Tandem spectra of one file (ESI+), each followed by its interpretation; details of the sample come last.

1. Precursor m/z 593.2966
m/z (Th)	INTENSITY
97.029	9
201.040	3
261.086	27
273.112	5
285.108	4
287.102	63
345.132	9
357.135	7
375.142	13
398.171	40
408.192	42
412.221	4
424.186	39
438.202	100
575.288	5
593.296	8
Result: Tentative composition C32H41N4O7+. (p = 0.50). It comes off at 4.8 min.
Fragment ions: 593.296 C32H41N4O7+ precursor; 575.288 C32H39N4O6+; 438.202 C24H28N3O5+; 424.186 C23H26N3O5+; 408.192 C23H26N3O4+; 398.171 C21H24N3O5+; 287.102 C15H15N2O4+; 273.112 C16H17O4+; 261.086 C10H15NO7+•; 97.029 C5H5O2+

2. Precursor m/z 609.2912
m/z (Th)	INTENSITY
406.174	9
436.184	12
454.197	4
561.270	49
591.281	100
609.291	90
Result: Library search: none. Formula candidates: C32H41N4O8+ 0.19. Losses from the precursor: H2O to 591.281. It comes off at 5.0 min.

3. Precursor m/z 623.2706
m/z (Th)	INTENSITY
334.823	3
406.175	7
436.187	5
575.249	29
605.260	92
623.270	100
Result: Ion C32H39N4O9+, likely [M+H]+ of C32H38N4O9; structure open. This scan alone may not settle the call. (p = 0.71). It comes off at 5.0 min.
Fragment ions: 623.270 C32H39N4O9+ precursor; 605.260 C32H37N4O8+; 575.249 C31H35N4O7+; 436.187 C24H26N3O5+

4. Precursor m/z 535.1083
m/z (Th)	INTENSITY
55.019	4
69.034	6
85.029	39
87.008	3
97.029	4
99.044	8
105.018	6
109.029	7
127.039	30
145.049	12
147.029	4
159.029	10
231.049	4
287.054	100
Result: [M+H]+ of C24H22O14; probably UNII-Y21Y84KXUM, O=C(O)CC(=O)OCC1OC(Oc2c(-c3ccc(O)cc3)oc3cc(O)cc(O)c3c2=O)C(O)C(O)C1O or a near isomer. Class: Flavonoids. (p = 0.75). It comes off at 5.1 min.
Possible structures for C24H22O14 [M+H]+ (probability): UNII-Y21Y84KXUM, O=C(O)CC(=O)OCC1OC(Oc2c(-c3ccc(O)cc3)oc3cc(O)cc(O)c3c2=O)C(O)C(O)C1O (0.75); something else (0.25)
Fragment ions: 287.054 C15H11O6+; 159.029 C6H7O5+; 145.049 C6H9O4+; 127.039 C6H7O3+; 109.029 C6H5O2+; 105.018 C3H5O4+; 99.044 C5H7O2+; 85.029 C4H5O2+; 69.034 C4H5O+; 55.019 C3H3O+

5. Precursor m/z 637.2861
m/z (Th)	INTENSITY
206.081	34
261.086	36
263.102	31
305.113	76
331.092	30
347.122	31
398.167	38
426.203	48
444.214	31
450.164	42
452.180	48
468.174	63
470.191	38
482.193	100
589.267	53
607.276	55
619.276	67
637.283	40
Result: Tentative composition C33H41N4O9+. This scan alone may not settle the call. (p = 0.64). It comes off at 5.1 min.
Fragment ions: 637.283 C33H41N4O9+ precursor; 619.276 C33H39N4O8+; 607.276 C32H39N4O8+; 589.267 C32H37N4O7+; 482.193 C25H28N3O7+; 470.191 C24H28N3O7+; 452.180 C21H28N2O9+•; 450.164 C21H26N2O9+•; 444.214 C23H30N3O6+; 426.203 C23H28N3O5+; 347.122 C17H19N2O6+; 331.092 C16H15N2O6+; 305.113 C15H17N2O5+; 263.102 C13H15N2O4+; 261.086 C13H13N2O4+; 206.081 C11H12NO3+

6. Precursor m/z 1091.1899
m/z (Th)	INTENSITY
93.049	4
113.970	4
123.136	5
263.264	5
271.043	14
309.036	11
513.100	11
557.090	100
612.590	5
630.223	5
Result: Ion formula C48H44NaO28+; adduct and structure open. Some main peaks are unassigned, so the spectrum may be mixed. It comes off at 5.2 min.

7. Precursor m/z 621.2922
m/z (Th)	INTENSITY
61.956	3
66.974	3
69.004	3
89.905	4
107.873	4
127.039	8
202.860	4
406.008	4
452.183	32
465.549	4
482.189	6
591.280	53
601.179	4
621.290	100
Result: Tentative composition C32H45O12+. This scan alone may not settle the call. (p = 0.76). It comes off at 5.2 min.
Possible structures for C32H44O12 [M+H]+ (probability): Lanceotoxin A, CC(=O)OC12CCC3C(CCC4(C)C(c5ccc(=O)oc5)CCC34O)C1(C=O)CCC(OC(=O)C(O)C(O)C(O)C(C)O)C2 (0.06); CC(=O)OC1C(O)C(CO)OC(OC2CCC3(C=O)C4CCC5(C)C(c6ccc(=O)oc6)CCC5(O)C4CCC3(O)C2)C1O (in silico) (0.04); something else (0.90)
Fragment ions: 621.290 C32H45O12+ precursor; 591.280 C31H43O11+; 127.039 C6H7O3+

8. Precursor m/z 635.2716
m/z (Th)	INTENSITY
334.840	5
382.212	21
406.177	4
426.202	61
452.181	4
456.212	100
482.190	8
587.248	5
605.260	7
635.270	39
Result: Tentative composition C33H39N4O9+. This scan alone may not settle the call. (p = 0.77). It comes off at 5.2 min.
Fragment ions: 635.270 C33H39N4O9+ precursor; 605.260 C32H37N4O8+; 587.248 C32H35N4O7+; 456.212 C24H30N3O6+; 452.181 C24H26N3O6+; 426.202 C23H28N3O5+; 382.212 C22H28N3O3+

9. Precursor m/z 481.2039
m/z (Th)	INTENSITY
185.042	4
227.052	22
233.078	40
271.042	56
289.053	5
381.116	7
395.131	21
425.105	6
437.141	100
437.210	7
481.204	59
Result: Tentative composition C22H34NaO10+. (p = 0.58). It comes off at 5.3 min.
Possible structures for C22H34O10 [M+Na]+ (probability): CC1=CC(=O)CC(C)(C)C1CCC(C)OC1OC(COC(=O)CC(=O)O)C(O)C(O)C1O (0.18); something else (0.82)
Fragment ions: 481.204 C22H34NaO10+ precursor; 437.141 C19H26NaO10+; 395.131 C17H24NaO9+; 381.116 C16H22NaO9+; 289.053 C9H14NaO9+; 271.042 C9H12NaO8+; 233.078 C11H14NaO4+; 227.052 C8H12NaO6+

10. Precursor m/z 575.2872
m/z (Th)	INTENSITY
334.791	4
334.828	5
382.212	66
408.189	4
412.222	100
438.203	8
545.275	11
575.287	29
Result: Tentative composition C31H43O10+. This scan alone may not settle the call. It comes off at 5.4 min.

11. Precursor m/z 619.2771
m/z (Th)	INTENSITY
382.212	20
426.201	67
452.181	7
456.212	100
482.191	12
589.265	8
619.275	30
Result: Tentative composition C33H39N4O8+. This scan alone may not settle the call. (p = 0.74). It comes off at 5.4 min.
Fragment ions: 619.275 C33H39N4O8+ precursor; 589.265 C32H37N4O7+; 482.191 C25H28N3O7+; 456.212 C24H30N3O6+; 452.181 C24H26N3O6+; 426.201 C23H28N3O5+; 382.212 C22H28N3O3+

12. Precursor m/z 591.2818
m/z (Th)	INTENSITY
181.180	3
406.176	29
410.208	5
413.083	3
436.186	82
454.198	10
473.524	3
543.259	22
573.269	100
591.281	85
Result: Ion C32H39N4O7+, likely [M+H]+ of C32H38N4O7; structure open. (p = 0.83). It comes off at 5.5 min.
Fragment ions: 591.281 C32H39N4O7+ precursor; 573.269 C32H37N4O6+; 543.259 C31H35N4O5+; 454.198 C24H28N3O6+; 436.186 C24H26N3O5+; 410.208 C23H28N3O4+; 406.176 C23H24N3O4+

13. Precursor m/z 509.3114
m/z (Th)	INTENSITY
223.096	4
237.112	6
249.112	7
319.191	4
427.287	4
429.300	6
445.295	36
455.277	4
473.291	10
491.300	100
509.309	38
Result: Tentative composition C28H45O8+. (p = 0.72). It comes off at 5.6 min.
Fragment ions: 509.309 C28H45O8+ precursor; 491.300 C28H43O7+; 473.291 C28H41O6+; 445.295 C27H41O5+; 429.300 C27H41O4+; 249.112 C14H17O4+; 237.112 C13H17O4+

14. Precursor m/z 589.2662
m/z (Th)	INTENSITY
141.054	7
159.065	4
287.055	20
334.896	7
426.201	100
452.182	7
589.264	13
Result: Tentative composition C32H37N4O7+. This scan alone may not settle the call. (p = 0.71). It comes off at 5.6 min.
Possible structures for C32H36N4O7 [M+H]+ (probability): CCOC(=O)C1=C(C)NC(C)=C(C(=O)OCCN2CCN(C(=O)C=Cc3ccccc3)CC2)C1c1cccc([N+](=O)[O-])c1 (0.08); CCOC(=O)C1=C(C)NC(C)=C(C(=O)OCCCCCCOc2cc(-c3ccccc3)[nH]n2)C1c1ccccc1[N+](=O)[O-] (0.05); CCOC(=O)C1=C(C)NC(C)=C(C(=O)OCCCCCCOc2cc(-c3ccccc3)[nH]n2)C1c1cccc([N+](=O)[O-])c1 (0.04); something else (0.83)
Fragment ions: 589.264 C32H37N4O7+ precursor; 452.182 C24H26N3O6+; 426.201 C23H28N3O5+; 287.055 C15H11O6+; 159.065 C7H11O4+; 141.054 C7H9O3+

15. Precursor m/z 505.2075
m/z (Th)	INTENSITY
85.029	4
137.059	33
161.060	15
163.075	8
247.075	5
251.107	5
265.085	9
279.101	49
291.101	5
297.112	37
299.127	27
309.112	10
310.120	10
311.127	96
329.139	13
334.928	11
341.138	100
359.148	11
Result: Tentative composition C26H33O10+. (p = 0.58). It comes off at 5.7 min.
Fragment ions: 359.148 C20H23O6+; 341.138 C20H21O5+; 329.139 C19H21O5+; 311.127 C19H19O4+; 309.112 C19H17O4+; 299.127 C18H19O4+; 297.112 C18H17O4+; 279.101 C18H15O3+; 265.085 C17H13O3+; 251.107 C17H15O2+; 247.075 C17H11O2+; 163.075 C10H11O2+; 161.060 C10H9O2+; 137.059 C8H9O2+; 85.029 C4H5O2+

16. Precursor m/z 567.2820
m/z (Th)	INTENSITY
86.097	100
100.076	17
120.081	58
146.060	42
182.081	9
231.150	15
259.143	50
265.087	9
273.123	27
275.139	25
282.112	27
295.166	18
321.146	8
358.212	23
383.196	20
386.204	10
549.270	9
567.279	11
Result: Tentative composition C30H39N4O7+. (p = 0.65). It comes off at 5.8 min.
Fragment ions: 567.279 C30H39N4O7+ precursor; 549.270 C30H37N4O6+; 386.204 C18H30N2O7+•; 383.196 C22H27N2O4+; 358.212 C20H28N3O3+; 321.146 C16H21N2O5+; 295.166 C15H23N2O4+; 282.112 C17H16NO3+; 275.139 C15H19N2O3+; 273.123 C15H17N2O3+; 265.087 C17H13O3+; 259.143 C15H19N2O2+; 231.150 C14H19N2O+; 182.081 C9H12NO3+; 146.060 C9H8NO+; 120.081 C8H10N+; 100.076 C5H10NO+; 86.097 C5H12N+

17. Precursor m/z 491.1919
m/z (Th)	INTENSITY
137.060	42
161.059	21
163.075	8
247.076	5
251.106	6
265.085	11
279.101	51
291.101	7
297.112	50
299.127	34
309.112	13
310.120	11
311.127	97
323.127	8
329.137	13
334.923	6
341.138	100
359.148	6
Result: Ion C25H31O10+, likely [M+H]+ of C25H30O10; structure open. (p = 0.75). It comes off at 5.8 min.
Fragment ions: 359.148 C20H23O6+; 341.138 C20H21O5+; 329.137 C19H21O5+; 323.127 C20H19O4+; 311.127 C19H19O4+; 310.120 C19H18O4+•; 309.112 C19H17O4+; 299.127 C18H19O4+; 297.112 C18H17O4+; 279.101 C18H15O3+; 265.085 C17H13O3+; 251.106 C17H15O2+; 247.076 C17H11O2+; 163.075 C10H11O2+; 161.059 C10H9O2+; 137.060 C8H9O2+

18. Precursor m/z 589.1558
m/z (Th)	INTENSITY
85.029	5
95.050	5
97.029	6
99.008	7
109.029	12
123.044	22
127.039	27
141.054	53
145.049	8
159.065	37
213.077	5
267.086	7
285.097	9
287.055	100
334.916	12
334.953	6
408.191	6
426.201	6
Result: Ion C28H29O14+, likely [M+H]+ of C28H28O14; structure open. (p = 0.74). It comes off at 5.8 min.
Fragment ions: 287.055 C15H11O6+; 285.097 C13H17O7+; 267.086 C13H15O6+; 213.077 C10H13O5+; 159.065 C7H11O4+; 145.049 C6H9O4+; 141.054 C7H9O3+; 127.039 C6H7O3+; 123.044 C7H7O2+; 109.029 C6H5O2+; 99.008 C4H3O3+; 97.029 C5H5O2+; 95.050 C6H7O+; 85.029 C4H5O2+

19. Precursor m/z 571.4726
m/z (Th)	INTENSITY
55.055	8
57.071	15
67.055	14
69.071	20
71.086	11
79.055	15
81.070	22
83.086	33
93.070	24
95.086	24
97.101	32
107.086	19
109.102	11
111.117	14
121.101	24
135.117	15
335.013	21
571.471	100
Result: Tentative composition C37H63O4+. It comes off at 6.6 min.
Fragment ions: 571.471 C37H63O4+ precursor; 135.117 C10H15+; 121.101 C9H13+; 111.117 C8H15+; 109.102 C8H13+; 107.086 C8H11+; 97.101 C7H13+; 95.086 C7H11+; 93.070 C7H9+; 83.086 C6H11+; 81.070 C6H9+; 79.055 C6H7+; 71.086 C5H11+; 69.071 C5H9+; 67.055 C5H7+; 57.071 C4H9+; 55.055 C4H7+

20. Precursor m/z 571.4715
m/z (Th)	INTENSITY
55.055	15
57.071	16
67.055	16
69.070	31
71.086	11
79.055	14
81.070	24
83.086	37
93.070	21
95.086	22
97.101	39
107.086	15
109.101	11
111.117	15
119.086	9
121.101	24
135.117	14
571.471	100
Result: Tentative composition C37H63O4+. It comes off at 7.6 min.
Fragment ions: 571.471 C37H63O4+ precursor; 135.117 C10H15+; 121.101 C9H13+; 119.086 C9H11+; 111.117 C8H15+; 109.101 C8H13+; 107.086 C8H11+; 97.101 C7H13+; 95.086 C7H11+; 93.070 C7H9+; 83.086 C6H11+; 81.070 C6H9+; 79.055 C6H7+; 71.086 C5H11+; 69.070 C5H9+; 67.055 C5H7+; 57.071 C4H9+; 55.055 C4H7+

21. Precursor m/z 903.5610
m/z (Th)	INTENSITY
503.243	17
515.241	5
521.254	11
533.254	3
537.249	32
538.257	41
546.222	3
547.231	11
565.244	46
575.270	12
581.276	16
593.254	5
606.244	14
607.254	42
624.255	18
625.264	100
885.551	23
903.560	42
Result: Tentatively C=Cc1c(C)c2cc3nc(c4c5nc(cc6[nH]c(cc1[nH]2)c(C)c6CC)C(C)=C5C(=O)OC4(O)C(=O)OC)C(CCC(=O)OCC=C(C)CCCC(C)CCCC(C)CCCC(C)C)C3C or a related isomer (C55H74N4O7, [M+H]+). Class: Tetrapyrroles and derivatives. (p = 0.62). It comes off at 7.7 min.
Possible structures for C55H74N4O7 [M+H]+ (probability): C=Cc1c(C)c2cc3nc(c4c5nc(cc6[nH]c(cc1[nH]2)c(C)c6CC)C(C)=C5C(=O)OC4(O)C(=O)OC)C(CCC(=O)OCC=C(C)CCCC(C)CCCC(C)CCCC(C)C)C3C (0.62); something else (0.38)
Fragment ions: 903.560 C55H75N4O7+ precursor; 885.551 C55H73N4O6+; 625.264 C35H37N4O7+; 607.254 C35H35N4O6+; 593.254 C37H37O7+; 581.276 C34H37N4O5+; 565.244 C33H33N4O5+; 547.231 C30H33N3O7+•; 537.249 C32H33N4O4+; 515.241 C32H35O6+

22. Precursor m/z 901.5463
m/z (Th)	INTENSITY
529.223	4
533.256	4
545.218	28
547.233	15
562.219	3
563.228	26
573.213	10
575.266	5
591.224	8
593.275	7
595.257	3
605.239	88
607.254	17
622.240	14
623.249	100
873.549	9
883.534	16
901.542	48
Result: Tentative composition C55H73N4O7+. (p = 0.64). It comes off at 8.1 min.
Possible structures for C55H72N4O7 [M+H]+ (probability): C=CC1=C(C)C2=NC1=CC1=NC(=C(CC)C1=CO)C=c1[nH]c3c(c1C)C(=O)C(O)(C(=O)OC)C=3C1=NC(=C2)C(C)C1CCC(=O)OCC=C(C)CCCC(C)CCCC(C)CCCC(C)C (0.50); something else (0.50)
Fragment ions: 901.542 C55H73N4O7+ precursor; 883.534 C55H71N4O6+; 873.549 C54H73N4O6+; 623.249 C35H35N4O7+; 622.240 C35H34N4O7+•; 607.254 C35H35N4O6+; 605.239 C35H33N4O6+; 593.275 C35H37N4O5+; 591.224 C34H31N4O6+; 575.266 C35H35N4O4+; 573.213 C34H29N4O5+; 563.228 C33H31N4O5+; 547.233 C33H31N4O4+; 545.218 C33H29N4O4+

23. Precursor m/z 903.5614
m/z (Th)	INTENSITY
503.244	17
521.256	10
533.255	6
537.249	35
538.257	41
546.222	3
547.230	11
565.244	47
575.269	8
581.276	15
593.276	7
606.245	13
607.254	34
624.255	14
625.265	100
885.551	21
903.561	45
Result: Tentatively C=Cc1c(C)c2cc3nc(c4c5nc(cc6[nH]c(cc1[nH]2)c(C)c6CC)C(C)=C5C(=O)OC4(O)C(=O)OC)C(CCC(=O)OCC=C(C)CCCC(C)CCCC(C)CCCC(C)C)C3C or a related isomer (C55H74N4O7, [M+H]+). Class: Tetrapyrroles and derivatives. (p = 0.62). It comes off at 8.4 min.
Possible structures for C55H74N4O7 [M+H]+ (probability): C=Cc1c(C)c2cc3nc(c4c5nc(cc6[nH]c(cc1[nH]2)c(C)c6CC)C(C)=C5C(=O)OC4(O)C(=O)OC)C(CCC(=O)OCC=C(C)CCCC(C)CCCC(C)CCCC(C)C)C3C (0.62); something else (0.38)
Fragment ions: 903.561 C55H75N4O7+ precursor; 885.551 C55H73N4O6+; 625.265 C35H37N4O7+; 607.254 C35H35N4O6+; 606.245 C35H34N4O6+•; 593.276 C35H37N4O5+; 581.276 C34H37N4O5+; 565.244 C33H33N4O5+; 547.230 C30H33N3O7+•; 537.249 C32H33N4O4+

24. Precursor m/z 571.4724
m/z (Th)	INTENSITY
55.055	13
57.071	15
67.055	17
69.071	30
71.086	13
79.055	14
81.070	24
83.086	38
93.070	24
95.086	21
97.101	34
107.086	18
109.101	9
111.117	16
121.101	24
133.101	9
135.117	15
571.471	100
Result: Tentative composition C37H63O4+. It comes off at 8.5 min.
Fragment ions: 571.471 C37H63O4+ precursor; 135.117 C10H15+; 133.101 C10H13+; 121.101 C9H13+; 111.117 C8H15+; 109.101 C8H13+; 107.086 C8H11+; 97.101 C7H13+; 95.086 C7H11+; 93.070 C7H9+; 83.086 C6H11+; 81.070 C6H9+; 79.055 C6H7+; 71.086 C5H11+; 69.071 C5H9+; 67.055 C5H7+; 57.071 C4H9+; 55.055 C4H7+

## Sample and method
Organism or sample type: Dryopteris
MS platform: Orbitrap Fusion
Material: stem
Setting: botanical garden, adult live plants
Data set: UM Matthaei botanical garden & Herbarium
